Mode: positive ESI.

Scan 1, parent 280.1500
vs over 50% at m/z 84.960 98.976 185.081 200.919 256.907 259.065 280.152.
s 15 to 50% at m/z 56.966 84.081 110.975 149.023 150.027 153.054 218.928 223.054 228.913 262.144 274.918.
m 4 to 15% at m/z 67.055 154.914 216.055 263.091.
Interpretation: Likely inorganic or metal-containing ion. A better scan would help confirm this. Eluted at 158 s.

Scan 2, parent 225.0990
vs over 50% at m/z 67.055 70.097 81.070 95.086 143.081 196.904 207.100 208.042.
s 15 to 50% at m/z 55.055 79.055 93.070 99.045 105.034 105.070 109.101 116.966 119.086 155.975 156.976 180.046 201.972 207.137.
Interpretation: Small ions: 119.086 C9H11+, 105.070 C8H9+, 95.086 C7H11+, 93.070 C7H9+, 81.070 C6H9+, 79.055 C6H7+, 67.055 C5H7+, 55.055 C4H7+. Eluted at 159 s.

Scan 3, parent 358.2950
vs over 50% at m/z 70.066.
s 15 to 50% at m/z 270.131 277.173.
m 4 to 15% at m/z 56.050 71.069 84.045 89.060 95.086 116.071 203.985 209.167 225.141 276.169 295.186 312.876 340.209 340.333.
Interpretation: Tentative composition C20H40NO4+. Eluted at 159 s.
Peak formulas, by exact mass: 116.071 C5H10NO2+; 95.086 C7H11+; 84.045 C4H6NO+; 70.066 C4H8N+; 56.050 C3H6N+

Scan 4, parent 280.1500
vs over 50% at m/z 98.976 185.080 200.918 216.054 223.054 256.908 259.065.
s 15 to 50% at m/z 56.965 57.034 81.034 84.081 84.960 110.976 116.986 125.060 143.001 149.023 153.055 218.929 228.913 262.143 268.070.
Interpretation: Likely inorganic or metal-containing ion. A better scan would help confirm this. Eluted at 160 s.

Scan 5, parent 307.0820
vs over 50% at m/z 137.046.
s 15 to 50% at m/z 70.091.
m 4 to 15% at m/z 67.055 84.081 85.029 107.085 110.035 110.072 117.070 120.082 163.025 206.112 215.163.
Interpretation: Small ions: 85.029 C4H5O2+, 84.081 C5H10N+, 67.055 C5H7+. Tentative formulas, best first: C16H11N4O3+, score 0.24. Eluted at 160 s.

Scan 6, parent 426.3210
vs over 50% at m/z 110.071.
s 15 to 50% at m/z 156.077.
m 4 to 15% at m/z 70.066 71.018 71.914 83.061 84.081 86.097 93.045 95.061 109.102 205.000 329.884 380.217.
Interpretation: [M+NH4]+ of C24H40O5; best candidate, uncertain: cholic acid, CC(CCC(=O)O)C1CCC2C3C(O)CC4CC(O)CCC4(C)C3CC(O)C12C. A better scan would help confirm this. Eluted at 160 s.
Peak formulas, by exact mass: 109.102 C8H13+
Ranked candidates for C24H40O5 [M+NH4]+: cholic acid, CC(CCC(=O)O)C1CCC2C3C(O)CC4CC(O)CCC4(C)C3CC(O)C12C: 0.61; not listed: 0.39

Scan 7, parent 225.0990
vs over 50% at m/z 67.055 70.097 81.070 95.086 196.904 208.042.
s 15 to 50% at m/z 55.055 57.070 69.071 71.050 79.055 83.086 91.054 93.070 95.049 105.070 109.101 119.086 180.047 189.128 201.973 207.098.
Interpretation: Small ions: 119.086 C9H11+, 109.101 C8H13+, 95.086 C7H11+, 93.070 C7H9+, 91.054 C7H7+, 83.086 C6H11+, 81.070 C6H9+, 79.055 C6H7+, 69.071 C5H9+, 67.055 C5H7+, 57.070 C4H9+, 55.055 C4H7+. Tentative formulas, best first: C9H13N4O3+, score 0.10. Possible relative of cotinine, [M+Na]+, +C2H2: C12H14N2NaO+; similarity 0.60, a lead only. Eluted at 161 s.

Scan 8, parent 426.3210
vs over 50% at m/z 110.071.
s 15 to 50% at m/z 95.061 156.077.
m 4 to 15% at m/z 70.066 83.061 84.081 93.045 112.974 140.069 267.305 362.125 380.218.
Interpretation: Tentative composition C24H44NO5+. A better scan would help confirm this. Eluted at 162 s.

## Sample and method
Organism or sample type: Papio
Mass spectrometer: Q Exactive
Preparation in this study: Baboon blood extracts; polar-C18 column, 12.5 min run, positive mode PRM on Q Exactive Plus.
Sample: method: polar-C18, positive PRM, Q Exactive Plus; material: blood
Study: Massive UTEP BB Pos PRM 04192019
Repository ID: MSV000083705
